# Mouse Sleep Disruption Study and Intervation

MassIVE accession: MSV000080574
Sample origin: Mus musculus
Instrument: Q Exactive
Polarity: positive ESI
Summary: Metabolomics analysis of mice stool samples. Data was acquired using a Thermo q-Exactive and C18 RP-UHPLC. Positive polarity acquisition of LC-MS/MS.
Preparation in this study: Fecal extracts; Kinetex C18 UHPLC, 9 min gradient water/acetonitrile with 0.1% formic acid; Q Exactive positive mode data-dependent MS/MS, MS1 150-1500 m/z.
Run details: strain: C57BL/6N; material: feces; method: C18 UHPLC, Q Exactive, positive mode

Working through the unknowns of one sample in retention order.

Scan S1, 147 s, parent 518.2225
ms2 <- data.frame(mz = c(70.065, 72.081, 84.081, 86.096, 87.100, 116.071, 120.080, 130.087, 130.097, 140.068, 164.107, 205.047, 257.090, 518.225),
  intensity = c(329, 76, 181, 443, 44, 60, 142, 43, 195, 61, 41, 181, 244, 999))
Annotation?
Best ion formula, uncertain: C22H33N5NaO8+. Another ion of the same compound would help confirm this. Estimated probability 0.78.

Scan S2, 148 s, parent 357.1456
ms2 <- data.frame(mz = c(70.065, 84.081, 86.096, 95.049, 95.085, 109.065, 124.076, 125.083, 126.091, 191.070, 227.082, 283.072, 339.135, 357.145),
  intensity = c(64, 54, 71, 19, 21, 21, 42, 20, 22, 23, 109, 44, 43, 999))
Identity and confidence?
Neutral losses: H2O to 339.135. Fragments with one fitting formula: 86.096 C5H12N+, 84.081 C5H10N+, 70.065 C4H8N+. Often a marker: 86.096 (leucine or isoleucine immonium), 84.081 (lysine or pipecolate immonium), 70.065 (proline immonium); isomers are possible. Ranked ion formulas (unconfirmed): C19H21N2O5+ (93% of fragment height); C19H22ClN4O+ (93% of fragment height). The first would be C19H20N2O5 as [M+H]+.

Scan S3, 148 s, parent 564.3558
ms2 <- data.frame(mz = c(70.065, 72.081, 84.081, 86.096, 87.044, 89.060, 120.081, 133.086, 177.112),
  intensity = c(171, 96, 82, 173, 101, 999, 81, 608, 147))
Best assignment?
Likely dodecaethylene glycol, OCCOCCOCCOCCOCCOCCOCCOCCOCCOCCOCCOCCO (C24H50O13, [M+NH4]+). Likely class: Organooxygen compounds. Estimated probability 0.75.
Structure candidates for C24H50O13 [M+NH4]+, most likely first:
  0.75 dodecaethylene glycol, OCCOCCOCCOCCOCCOCCOCCOCCOCCOCCOCCOCCO
  0.25 not listed

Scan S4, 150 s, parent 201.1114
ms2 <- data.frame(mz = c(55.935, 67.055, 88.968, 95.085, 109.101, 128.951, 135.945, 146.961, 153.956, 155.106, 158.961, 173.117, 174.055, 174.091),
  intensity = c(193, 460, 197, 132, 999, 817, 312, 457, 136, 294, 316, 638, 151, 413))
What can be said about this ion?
Neutral losses: CO to 173.117, CH2O2 to 155.106. The ion is C10H17O4+. Another ion of the same compound would help confirm this. Much of the strong signal is not assigned to this ion.

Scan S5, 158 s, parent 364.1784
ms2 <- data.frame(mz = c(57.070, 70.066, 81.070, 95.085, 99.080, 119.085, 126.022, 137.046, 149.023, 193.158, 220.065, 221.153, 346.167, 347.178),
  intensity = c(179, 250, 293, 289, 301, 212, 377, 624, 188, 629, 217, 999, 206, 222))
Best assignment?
Neutral losses: H2O to 346.167. C16H30NO6S+; most likely C16H29NO6S as [M+H]+. No structure assigned. Estimated probability 0.85.
Structure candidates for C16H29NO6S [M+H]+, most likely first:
  0.15 CCCCCC(=O)CCC(=O)CCCCC(=O)NCCS(=O)(=O)O (in silico)
  0.03 CCCCCC(=O)CCCC(=O)CCCC(=O)NCCS(=O)(=O)O (in silico)
  0.82 not listed

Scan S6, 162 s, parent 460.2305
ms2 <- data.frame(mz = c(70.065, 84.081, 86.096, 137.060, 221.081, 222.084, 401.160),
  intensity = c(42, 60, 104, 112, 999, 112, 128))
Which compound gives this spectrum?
Neutral losses: C3H9N to 401.160. Best ion formula, uncertain: C25H34NO7+. Estimated probability 0.66.
Structure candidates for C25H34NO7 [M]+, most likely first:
  0.11 COc1cc(CC(CO)Oc2ccc(C=CC(=O)OCC[N+](C)(C)C)cc2OC)ccc1O (in silico)
  0.89 not listed

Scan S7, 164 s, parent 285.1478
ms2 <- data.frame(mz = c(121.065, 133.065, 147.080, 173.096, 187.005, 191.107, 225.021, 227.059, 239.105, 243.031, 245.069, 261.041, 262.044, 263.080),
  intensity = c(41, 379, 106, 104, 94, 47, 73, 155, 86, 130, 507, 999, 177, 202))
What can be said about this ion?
Fragment formulas: 239.105 C16H15O2+, 191.107 C12H15O2+, 173.096 C12H13O+, 147.080 C10H11O+, 133.065 C9H9O+, 121.065 C8H9O+. C18H21O3+; most likely C18H20O3 as [M+H]+. No structure assigned. Much of the strong signal is not assigned to this ion.

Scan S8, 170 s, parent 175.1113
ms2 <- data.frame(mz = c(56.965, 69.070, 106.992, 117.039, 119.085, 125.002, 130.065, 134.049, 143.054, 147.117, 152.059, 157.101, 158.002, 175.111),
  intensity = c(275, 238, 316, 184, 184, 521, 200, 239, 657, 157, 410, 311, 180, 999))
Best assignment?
Neutral losses: H2O to 157.101, CO to 147.117. Assigned ions: 157.101 C12H13+, 147.117 C11H15+, 119.085 C9H11+, 69.070 C5H9+. Best ion formula, uncertain: C12H15O+. Possibly formed in the source. Much of the strong signal is not assigned to this ion.

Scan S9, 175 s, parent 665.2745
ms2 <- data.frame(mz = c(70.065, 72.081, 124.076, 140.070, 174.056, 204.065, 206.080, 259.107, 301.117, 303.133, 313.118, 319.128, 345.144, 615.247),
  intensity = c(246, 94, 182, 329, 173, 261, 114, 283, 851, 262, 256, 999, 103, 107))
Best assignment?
Assigned ions: 319.128 C16H19N2O5+, 303.133 C16H19N2O4+, 301.117 C16H17N2O4+, 259.107 C14H15N2O3+, 204.065 C11H10NO3+, 140.070 C7H10NO2+. C34H41N4O10+; most likely C34H40N4O10 as [M+H]+. No structure assigned. Estimated probability 0.71.

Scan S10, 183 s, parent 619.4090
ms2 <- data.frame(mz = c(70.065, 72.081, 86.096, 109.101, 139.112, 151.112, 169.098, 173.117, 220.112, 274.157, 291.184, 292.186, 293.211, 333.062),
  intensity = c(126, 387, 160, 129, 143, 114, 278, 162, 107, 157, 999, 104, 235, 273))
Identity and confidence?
Fragments with one fitting formula: 109.101 C8H13+, 86.096 C5H12N+, 72.081 C4H10N+. Often a marker: 86.096 (leucine or isoleucine immonium); isomers are possible. Ranked ion formulas (unconfirmed): C38H55N2O5+ (93% of fragment height).

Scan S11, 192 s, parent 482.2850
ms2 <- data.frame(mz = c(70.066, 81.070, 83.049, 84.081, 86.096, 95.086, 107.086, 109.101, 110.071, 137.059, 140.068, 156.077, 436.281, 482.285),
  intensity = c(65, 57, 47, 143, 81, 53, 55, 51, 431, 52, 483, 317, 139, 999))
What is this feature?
Neutral losses: CH2O2 to 436.281. Fragments with one fitting formula: 86.096 C5H12N+, 84.081 C5H10N+, 70.066 C4H8N+. Often a marker: 86.096 (leucine or isoleucine immonium), 84.081 (lysine or pipecolate immonium); isomers are possible. Ranked ion formulas (unconfirmed): C24H40N3O7+ (100% of fragment height).

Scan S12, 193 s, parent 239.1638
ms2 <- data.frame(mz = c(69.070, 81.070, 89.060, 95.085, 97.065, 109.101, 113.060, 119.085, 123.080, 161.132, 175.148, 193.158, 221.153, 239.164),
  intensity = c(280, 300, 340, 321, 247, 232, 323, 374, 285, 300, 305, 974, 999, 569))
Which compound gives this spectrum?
Neutral losses: H2O to 221.153, CH2O2 to 193.158, CH2O2 + H2O to 175.148. Fragments with one fitting formula: 89.060 C4H9O2+, 81.070 C6H9+, 69.070 C5H9+. Often a marker: 89.060 (polyethylene glycol unit); isomers are possible.

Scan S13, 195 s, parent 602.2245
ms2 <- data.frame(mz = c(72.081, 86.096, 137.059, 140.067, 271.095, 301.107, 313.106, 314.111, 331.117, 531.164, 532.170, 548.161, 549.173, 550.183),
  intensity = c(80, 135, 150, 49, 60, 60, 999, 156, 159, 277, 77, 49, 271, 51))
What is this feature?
C30H36NO12+; most likely C30H32O12 as [M+NH4]+. No structure assigned. This scan alone may not settle the call. Estimated probability 0.82.

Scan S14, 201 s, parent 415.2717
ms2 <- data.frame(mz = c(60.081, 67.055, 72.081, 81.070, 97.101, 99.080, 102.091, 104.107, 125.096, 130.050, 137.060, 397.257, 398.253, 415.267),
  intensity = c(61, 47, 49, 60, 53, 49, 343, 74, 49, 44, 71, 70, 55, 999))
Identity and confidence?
Fragments with one fitting formula: 104.107 C5H14NO+, 81.070 C6H9+, 60.081 C3H10N+. Often a marker: 104.107 (choline); isomers are possible.

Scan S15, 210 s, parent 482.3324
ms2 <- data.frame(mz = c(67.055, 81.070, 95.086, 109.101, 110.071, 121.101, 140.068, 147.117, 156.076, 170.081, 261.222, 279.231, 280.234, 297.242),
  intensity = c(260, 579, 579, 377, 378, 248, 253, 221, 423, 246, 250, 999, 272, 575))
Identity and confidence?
Fragments with one fitting formula: 109.101 C8H13+, 95.086 C7H11+, 81.070 C6H9+.
